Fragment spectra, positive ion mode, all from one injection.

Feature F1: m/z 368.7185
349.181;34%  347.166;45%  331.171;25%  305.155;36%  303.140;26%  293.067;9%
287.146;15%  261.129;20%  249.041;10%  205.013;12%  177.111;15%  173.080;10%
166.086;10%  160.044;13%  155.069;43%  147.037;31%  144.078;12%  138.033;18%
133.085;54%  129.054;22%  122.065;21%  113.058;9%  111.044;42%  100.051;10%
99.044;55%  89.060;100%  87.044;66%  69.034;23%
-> Small ions: 89.060 C4H9O2+, 87.044 C4H7O2+. tR 4.2 min.

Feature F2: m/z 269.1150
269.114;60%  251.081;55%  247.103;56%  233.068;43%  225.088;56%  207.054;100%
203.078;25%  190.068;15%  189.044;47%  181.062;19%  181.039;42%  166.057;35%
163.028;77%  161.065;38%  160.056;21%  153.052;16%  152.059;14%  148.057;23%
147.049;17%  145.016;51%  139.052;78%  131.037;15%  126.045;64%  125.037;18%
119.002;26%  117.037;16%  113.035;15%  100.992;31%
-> Formula candidates: C12H17N2O5+ (score 0.19, explains 78%). tR 3.9 min.

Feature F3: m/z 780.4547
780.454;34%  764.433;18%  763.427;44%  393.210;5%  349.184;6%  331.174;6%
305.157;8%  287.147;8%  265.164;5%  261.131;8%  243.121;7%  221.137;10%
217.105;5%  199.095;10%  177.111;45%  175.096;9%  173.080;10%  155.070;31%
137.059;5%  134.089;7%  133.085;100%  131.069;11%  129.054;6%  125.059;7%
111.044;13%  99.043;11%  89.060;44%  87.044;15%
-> Neutral losses: NH3 to 763.427. Small ions: 89.060 C4H9O2+, 87.044 C4H7O2+. tR 4.3 min.

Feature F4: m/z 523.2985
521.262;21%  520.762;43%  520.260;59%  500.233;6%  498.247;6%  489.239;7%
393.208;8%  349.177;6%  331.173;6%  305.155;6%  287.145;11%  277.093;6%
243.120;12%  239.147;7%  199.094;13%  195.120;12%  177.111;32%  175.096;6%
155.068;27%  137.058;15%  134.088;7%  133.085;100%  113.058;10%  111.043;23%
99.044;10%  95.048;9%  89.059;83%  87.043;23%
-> Small ions: 89.059 C4H9O2+, 87.043 C4H7O2+. tR 4.4 min.

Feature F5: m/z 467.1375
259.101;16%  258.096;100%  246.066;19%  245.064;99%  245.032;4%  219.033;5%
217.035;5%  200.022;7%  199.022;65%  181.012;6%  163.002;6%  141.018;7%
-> Formula candidates: C16H28NaO14+ (score 0.35, explains 100%); C18H27O14+ (score 0.32, explains 95%). tR 0.6 min.

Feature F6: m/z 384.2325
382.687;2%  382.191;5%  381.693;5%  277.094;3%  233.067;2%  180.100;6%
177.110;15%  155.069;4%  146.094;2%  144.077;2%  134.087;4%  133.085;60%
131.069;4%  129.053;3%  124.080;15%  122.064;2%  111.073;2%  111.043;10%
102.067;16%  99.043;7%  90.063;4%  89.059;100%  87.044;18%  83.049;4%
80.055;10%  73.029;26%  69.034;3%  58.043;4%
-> Small ions: 89.059 C4H9O2+, 87.044 C4H7O2+, 73.029 C3H5O2+. tR 4.4 min.

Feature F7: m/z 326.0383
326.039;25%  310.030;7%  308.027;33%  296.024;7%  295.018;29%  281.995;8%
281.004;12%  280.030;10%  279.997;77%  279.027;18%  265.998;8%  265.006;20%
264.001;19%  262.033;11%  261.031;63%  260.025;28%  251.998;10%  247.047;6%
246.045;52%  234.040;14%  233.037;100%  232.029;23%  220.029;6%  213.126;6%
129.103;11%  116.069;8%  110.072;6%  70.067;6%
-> Likely Urothion, CSc1c(C(O)CO)sc2nc3nc(N)[nH]c(=O)c3nc12 (C11H11N5O3S2, [M+H]+). tR 3.4 min.
Possible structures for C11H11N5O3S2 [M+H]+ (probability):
Urothion, CSc1c(C(O)CO)sc2nc3nc(N)[nH]c(=O)c3nc12: 0.78
not listed: 0.22
Peak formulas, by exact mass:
m/z 70.067 C4H8N+
m/z 110.072 C5H8N3+
m/z 220.029 C8H6N5OS+ (C3H6O2S lost)
m/z 232.029 C9H6N5OS+ (C2H6O2S lost)
m/z 251.998 C8H6N5OS2+ (C3H6O2 lost)
m/z 264.001 C9H6N5OS2+ (C2H6O2 lost)
m/z 279.997 C9H6N5O2S2+ (C2H6O lost)
m/z 280.030 C10H10N5OS2+ (CH2O2 lost)
m/z 308.027 C11H10N5O2S2+ (H2O lost)
m/z 326.039 precursor

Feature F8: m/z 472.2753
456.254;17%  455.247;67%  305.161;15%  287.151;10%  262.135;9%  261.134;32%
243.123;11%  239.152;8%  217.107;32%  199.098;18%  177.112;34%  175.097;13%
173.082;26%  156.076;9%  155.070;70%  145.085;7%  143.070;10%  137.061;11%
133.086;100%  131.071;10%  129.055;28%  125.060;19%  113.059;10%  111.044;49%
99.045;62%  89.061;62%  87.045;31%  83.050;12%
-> C20H42NO11+; most likely C20H38O11 as [M+NH4]+. No structure assigned. tR 3.7 min.
Possible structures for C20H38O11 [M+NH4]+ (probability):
OCCOCCOCCOCCOC=COC=COCCOCCOCCOCCO (in silico): 0.06
OCCOCCOCCOCCOC1COC2C(OCCOCCOCCO)COC12 (in silico): 0.04
not listed: 0.90
Peak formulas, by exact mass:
m/z 83.050 C5H7O+
m/z 87.045 C4H7O2+
m/z 89.061 C4H9O2+
m/z 99.045 C5H7O2+
m/z 111.044 C6H7O2+
m/z 113.059 C6H9O2+
m/z 125.060 C7H9O2+
m/z 129.055 C6H9O3+
m/z 131.071 C6H11O3+
m/z 133.086 C6H13O3+
m/z 137.061 C8H9O2+
m/z 143.070 C7H11O3+
m/z 145.085 C7H13O3+
m/z 155.070 C8H11O3+
m/z 173.082 C8H13O4+
m/z 175.097 C8H15O4+
m/z 199.098 C10H15O4+
m/z 217.107 C10H17O5+
m/z 243.123 C12H19O5+
m/z 455.247 C20H39O11+ (NH3 lost)

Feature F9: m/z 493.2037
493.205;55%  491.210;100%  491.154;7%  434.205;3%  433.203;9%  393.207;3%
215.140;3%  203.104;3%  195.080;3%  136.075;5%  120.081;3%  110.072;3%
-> Best ion formula, uncertain: C20H38KO11+. Another ion of the same compound would help confirm this. Some main peaks are unassigned, so the spectrum may be mixed. tR 3.8 min.

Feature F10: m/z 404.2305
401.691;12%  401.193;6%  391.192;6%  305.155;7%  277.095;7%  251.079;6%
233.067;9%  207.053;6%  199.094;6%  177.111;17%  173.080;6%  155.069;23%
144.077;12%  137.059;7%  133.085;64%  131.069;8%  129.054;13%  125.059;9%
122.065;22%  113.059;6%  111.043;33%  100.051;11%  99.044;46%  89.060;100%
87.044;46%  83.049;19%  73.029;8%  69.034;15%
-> Formula candidates: C19H34NO8+ (score 0.15, explains 91%). Small ions: 89.060 C4H9O2+, 87.044 C4H7O2+, 73.029 C3H5O2+. tR 4.3 min.

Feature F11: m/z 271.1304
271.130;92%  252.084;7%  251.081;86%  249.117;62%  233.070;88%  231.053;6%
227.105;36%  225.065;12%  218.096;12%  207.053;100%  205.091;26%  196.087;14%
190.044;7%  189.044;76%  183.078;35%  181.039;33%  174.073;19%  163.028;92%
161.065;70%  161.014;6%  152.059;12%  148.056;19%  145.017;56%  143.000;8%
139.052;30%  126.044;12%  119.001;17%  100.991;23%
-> Reads as calcium adduct ion (CaC9H24N2O3Na+). tR 4.0 min.

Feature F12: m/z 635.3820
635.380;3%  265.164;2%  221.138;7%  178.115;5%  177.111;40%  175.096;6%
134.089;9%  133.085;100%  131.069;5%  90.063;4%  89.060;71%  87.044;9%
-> Likely HO-PEG14-OH, OCCOCCOCCOCCOCCOCCOCCOCCOCCOCCOCCOCCOCCOCCO (C28H58O15, [M+H]+). Likely class: Organooxygen compounds. tR 4.2 min.
Possible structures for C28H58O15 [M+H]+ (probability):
HO-PEG14-OH, OCCOCCOCCOCCOCCOCCOCCOCCOCCOCCOCCOCCOCCOCCO: 0.81
not listed: 0.19
Peak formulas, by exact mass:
m/z 87.044 C4H7O2+
m/z 89.060 C4H9O2+
m/z 131.069 C6H11O3+
m/z 133.085 C6H13O3+
m/z 175.096 C8H15O4+
m/z 221.138 C10H21O5+
m/z 635.380 precursor

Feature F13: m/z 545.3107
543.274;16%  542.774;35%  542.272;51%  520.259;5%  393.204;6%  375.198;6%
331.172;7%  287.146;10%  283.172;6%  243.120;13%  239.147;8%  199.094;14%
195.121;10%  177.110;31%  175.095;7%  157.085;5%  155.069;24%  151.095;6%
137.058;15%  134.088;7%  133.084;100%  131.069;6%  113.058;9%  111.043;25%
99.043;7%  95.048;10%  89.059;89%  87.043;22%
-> Small ions: 89.059 C4H9O2+, 87.043 C4H7O2+. tR 4.4 min.

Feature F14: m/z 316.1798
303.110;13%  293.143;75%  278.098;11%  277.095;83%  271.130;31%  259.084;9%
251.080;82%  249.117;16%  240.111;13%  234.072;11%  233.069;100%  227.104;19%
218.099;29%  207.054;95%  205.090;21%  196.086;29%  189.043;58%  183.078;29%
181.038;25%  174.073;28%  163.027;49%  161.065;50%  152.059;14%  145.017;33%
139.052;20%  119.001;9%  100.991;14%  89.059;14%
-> Reads as calcium adduct ion (CaC15H29N2ONa+). tR 4.1 min.

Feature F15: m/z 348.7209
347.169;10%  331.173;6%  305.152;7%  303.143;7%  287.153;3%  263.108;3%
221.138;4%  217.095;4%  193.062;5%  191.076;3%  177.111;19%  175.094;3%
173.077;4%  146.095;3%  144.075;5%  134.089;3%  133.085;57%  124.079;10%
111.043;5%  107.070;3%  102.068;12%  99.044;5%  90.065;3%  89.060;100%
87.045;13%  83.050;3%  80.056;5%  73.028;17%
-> Small ions: 89.060 C4H9O2+, 87.045 C4H7O2+, 73.028 C3H5O2+. tR 4.3 min.

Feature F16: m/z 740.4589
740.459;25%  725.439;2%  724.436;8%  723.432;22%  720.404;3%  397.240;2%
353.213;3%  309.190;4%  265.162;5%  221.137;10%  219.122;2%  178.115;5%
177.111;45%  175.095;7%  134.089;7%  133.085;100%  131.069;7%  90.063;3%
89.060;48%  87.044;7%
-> [M+NH4]+ of C32H66O17; best candidate, uncertain: HO-PEG16-OH, OCCOCCOCCOCCOCCOCCOCCOCCOCCOCCOCCOCCOCCOCCOCCOCCO. Likely class: Organooxygen compounds. tR 4.3 min.
Possible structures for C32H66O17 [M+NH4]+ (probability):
HO-PEG16-OH, OCCOCCOCCOCCOCCOCCOCCOCCOCCOCCOCCOCCOCCOCCOCCOCCO: 0.69
not listed: 0.31
Peak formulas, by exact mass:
m/z 87.044 C4H7O2+
m/z 89.060 C4H9O2+
m/z 131.069 C6H11O3+
m/z 133.085 C6H13O3+
m/z 175.095 C8H15O4+
m/z 221.137 C10H21O5+
m/z 723.432 C32H67O17+ (NH3 lost)
m/z 740.459 precursor

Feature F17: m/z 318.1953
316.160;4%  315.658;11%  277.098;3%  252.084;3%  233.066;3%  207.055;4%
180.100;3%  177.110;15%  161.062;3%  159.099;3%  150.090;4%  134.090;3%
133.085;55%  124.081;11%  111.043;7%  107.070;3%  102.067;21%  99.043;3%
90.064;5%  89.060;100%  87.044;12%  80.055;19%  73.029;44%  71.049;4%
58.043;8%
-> Small ions: 89.060 C4H9O2+, 87.044 C4H7O2+, 73.029 C3H5O2+. tR 4.2 min.

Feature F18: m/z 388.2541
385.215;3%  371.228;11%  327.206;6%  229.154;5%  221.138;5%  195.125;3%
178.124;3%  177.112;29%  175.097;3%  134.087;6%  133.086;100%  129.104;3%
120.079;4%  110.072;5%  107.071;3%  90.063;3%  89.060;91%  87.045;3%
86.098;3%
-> Likely Octaethylene glycol, OCCOCCOCCOCCOCCOCCOCCOCCO (C16H34O9, [M+NH4]+). tR 3.7 min.
Possible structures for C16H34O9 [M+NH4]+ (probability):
Octaethylene glycol, OCCOCCOCCOCCOCCOCCOCCOCCO: 0.88
not listed: 0.12
Peak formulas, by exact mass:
m/z 89.060 C4H9O2+
m/z 133.086 C6H13O3+
m/z 371.228 C16H35O9+ (NH3 lost)

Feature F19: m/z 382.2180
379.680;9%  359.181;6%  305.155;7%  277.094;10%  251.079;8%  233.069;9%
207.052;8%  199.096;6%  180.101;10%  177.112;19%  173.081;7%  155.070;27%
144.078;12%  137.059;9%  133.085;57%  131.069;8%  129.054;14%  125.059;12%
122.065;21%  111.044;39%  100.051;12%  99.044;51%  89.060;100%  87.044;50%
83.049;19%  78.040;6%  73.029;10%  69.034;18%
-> Small ions: 89.060 C4H9O2+, 87.044 C4H7O2+, 73.029 C3H5O2+. tR 4.3 min.

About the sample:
Species: Mus musculus
MS platform: maXis
Preparation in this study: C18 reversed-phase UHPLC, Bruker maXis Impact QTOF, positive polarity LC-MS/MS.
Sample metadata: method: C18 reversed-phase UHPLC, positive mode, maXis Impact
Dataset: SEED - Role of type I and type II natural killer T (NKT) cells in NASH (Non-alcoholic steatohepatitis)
